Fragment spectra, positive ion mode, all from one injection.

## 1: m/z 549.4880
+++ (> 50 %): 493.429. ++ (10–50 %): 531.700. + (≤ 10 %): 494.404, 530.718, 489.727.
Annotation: Ion formula probably C35H65O4+. A better scan would help confirm this. Elutes at 47.5 min.

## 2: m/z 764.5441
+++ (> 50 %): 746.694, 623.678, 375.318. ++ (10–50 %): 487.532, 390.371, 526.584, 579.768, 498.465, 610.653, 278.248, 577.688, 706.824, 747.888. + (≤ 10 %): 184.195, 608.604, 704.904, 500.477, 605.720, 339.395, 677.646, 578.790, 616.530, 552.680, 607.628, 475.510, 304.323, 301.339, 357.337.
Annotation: Ion formula probably C40H79NO10P+. A better scan would help confirm this. Some main peaks are unassigned, so the spectrum may be mixed. Elutes at 47.5 min.

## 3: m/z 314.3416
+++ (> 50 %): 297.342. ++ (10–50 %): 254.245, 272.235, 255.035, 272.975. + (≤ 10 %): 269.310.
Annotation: Ion formula probably C20H44NO+. A better scan would help confirm this. Some main peaks are unassigned, so the spectrum may be mixed. Elutes at 47.4 min.

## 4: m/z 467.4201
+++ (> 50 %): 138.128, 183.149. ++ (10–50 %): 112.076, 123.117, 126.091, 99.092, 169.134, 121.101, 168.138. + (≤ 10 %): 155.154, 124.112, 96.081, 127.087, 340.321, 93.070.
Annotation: Ion C28H55N2O3+, likely [M+H]+ of C28H54N2O3; structure open. Class: Fatty Acyls. Estimated probability 0.86. Elutes at 47.0 min.
Peak formulas, by exact mass: 96.081: C6H10N+; 99.092: C5H11N2+; 112.076: C6H10NO+; 121.101: C9H13+; 123.117: C9H15+; 124.112: C8H14N+; 126.091: C7H12NO+; 138.128: C9H16N+; 155.154: C9H19N2+; 168.138: C10H18NO+; 169.134: C9H17N2O+; 183.149: C10H19N2O+

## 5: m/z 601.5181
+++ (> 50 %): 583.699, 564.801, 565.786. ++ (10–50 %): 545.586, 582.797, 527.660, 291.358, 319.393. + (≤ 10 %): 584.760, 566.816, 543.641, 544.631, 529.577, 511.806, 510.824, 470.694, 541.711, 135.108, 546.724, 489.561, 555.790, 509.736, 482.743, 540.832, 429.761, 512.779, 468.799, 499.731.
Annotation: Reads as inorganic or metal-containing ion. Estimated probability 0.65. Elutes at 47.4 min.

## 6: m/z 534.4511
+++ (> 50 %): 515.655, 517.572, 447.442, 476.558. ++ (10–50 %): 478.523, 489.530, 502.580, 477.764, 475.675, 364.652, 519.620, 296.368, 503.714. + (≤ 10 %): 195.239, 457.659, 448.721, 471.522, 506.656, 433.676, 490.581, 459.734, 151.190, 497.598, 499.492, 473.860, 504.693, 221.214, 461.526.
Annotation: Ion formula probably C33H60NO4+. A better scan would help confirm this. Elutes at 47.3 min.

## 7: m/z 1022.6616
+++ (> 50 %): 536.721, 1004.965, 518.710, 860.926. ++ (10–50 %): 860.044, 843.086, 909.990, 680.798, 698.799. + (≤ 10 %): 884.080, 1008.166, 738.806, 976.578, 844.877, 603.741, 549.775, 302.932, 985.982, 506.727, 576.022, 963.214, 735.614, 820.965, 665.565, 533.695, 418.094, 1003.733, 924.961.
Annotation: Ion formula probably C52H96NO18+. A better scan would help confirm this. Elutes at 47.5 min.

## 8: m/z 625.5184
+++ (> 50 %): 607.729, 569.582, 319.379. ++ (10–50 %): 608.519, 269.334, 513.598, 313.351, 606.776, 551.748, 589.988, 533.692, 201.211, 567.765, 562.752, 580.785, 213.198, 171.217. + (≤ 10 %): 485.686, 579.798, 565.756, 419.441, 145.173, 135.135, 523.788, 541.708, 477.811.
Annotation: Reads as inorganic or metal-containing ion. Estimated probability 0.65. Elutes at 47.4 min.

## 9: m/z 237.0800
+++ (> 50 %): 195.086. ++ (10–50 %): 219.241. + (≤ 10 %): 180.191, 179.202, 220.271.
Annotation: Ion formula probably C10H13N4OS+. Some main peaks are unassigned, so the spectrum may be mixed. Elutes at 47.3 min.

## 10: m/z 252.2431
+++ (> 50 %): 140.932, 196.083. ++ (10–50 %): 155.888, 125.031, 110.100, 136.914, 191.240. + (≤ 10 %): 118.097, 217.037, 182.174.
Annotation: The ion is C15H30N3+. A better scan would help confirm this. Some main peaks are unassigned, so the spectrum may be mixed. Elutes at 46.8 min.

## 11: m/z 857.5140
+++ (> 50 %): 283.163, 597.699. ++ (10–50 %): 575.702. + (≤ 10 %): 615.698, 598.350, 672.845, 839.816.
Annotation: Ion formula probably C43H79NaO13P+. A better scan would help confirm this. Some main peaks are unassigned, so the spectrum may be mixed. Elutes at 46.9 min.

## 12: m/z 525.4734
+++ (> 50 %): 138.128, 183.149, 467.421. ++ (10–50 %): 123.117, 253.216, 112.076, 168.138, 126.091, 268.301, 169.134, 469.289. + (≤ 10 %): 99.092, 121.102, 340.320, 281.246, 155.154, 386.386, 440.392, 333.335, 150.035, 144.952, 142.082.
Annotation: Ranked ion formulas (unconfirmed): C30H61N4O3+ (score 0.21, explains 91%). Low-mass fragments fit 155.154 C9H19N2+, 138.128 C9H16N+, 126.091 C7H12NO+, 123.117 C9H15+, 121.102 C9H13+, 112.076 C6H10NO+, 99.092 C5H11N2+. Elutes at 47.0 min.

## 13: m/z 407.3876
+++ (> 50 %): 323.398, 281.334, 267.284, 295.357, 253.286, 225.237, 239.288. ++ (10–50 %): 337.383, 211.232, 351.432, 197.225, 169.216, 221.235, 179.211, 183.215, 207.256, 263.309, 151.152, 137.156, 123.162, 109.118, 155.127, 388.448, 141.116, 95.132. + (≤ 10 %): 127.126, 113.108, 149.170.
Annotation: The ion is C27H51O2+. A better scan would help confirm this. Some main peaks are unassigned, so the spectrum may be mixed. Elutes at 47.4 min.

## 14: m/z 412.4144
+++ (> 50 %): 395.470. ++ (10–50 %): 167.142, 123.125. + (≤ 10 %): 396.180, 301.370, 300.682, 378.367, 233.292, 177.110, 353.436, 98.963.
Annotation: Ion formula probably C26H54NO2+. Some main peaks are unassigned, so the spectrum may be mixed. Elutes at 47.1 min.

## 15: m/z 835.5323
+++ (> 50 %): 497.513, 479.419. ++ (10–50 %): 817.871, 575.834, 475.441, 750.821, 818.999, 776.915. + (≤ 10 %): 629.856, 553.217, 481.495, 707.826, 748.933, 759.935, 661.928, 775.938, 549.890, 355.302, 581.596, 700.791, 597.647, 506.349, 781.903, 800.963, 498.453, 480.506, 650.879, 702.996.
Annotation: Ion formula probably C48H76NaO10+. A better scan would help confirm this. Elutes at 46.9 min.

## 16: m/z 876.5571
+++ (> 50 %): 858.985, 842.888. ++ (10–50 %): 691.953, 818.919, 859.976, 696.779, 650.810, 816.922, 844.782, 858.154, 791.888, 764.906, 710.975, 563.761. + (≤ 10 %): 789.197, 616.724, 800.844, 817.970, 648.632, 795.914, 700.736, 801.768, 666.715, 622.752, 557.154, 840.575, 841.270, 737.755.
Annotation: Ion formula probably C50H79NNaO10+. Another ion of the same compound would help confirm this. Some main peaks are unassigned, so the spectrum may be mixed. Elutes at 46.8 min.

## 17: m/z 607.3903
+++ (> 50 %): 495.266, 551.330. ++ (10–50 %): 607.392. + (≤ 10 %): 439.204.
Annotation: Ion formula probably C38H56O4P+. Estimated probability 0.70. Elutes at 47.2 min.
Chance of each structure for C38H55O4P [M+H]+: CC(C)(C)c1ccc(OP(=O)(Oc2ccc(C(C)(C)C)cc2C(C)(C)C)Oc2ccc(C(C)(C)C)cc2C(C)(C)C)cc1 (in silico), p=0.14; other, p=0.86
Peak formulas, by exact mass: 439.204: C26H32O4P+; 495.266: C30H40O4P+; 551.330: C34H48O4P+ (C4H8 lost); 607.392: C38H56O4P+ (precursor)

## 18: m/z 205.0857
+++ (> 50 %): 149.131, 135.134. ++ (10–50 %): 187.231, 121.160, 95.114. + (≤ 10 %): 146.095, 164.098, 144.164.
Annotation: Ion formula probably C12H13O3+. A better scan would help confirm this. Some main peaks are unassigned, so the spectrum may be mixed. Elutes at 47.4 min.

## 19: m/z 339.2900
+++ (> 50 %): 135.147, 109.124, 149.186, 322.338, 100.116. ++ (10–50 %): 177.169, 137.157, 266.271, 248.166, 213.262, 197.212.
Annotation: The ion is C21H39O3+. A better scan would help confirm this. Some main peaks are unassigned, so the spectrum may be mixed. Elutes at 47.0 min.

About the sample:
Organism: Homo sapiens
MS platform: LTQ Orbitrap Velos
Study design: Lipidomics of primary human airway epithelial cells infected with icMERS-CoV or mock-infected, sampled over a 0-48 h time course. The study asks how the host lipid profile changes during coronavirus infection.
Time: 12 h
Method: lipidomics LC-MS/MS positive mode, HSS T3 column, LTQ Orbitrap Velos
Treatment: icMERS-CoV infection
Material: primary human airway epithelial cells
Dataset: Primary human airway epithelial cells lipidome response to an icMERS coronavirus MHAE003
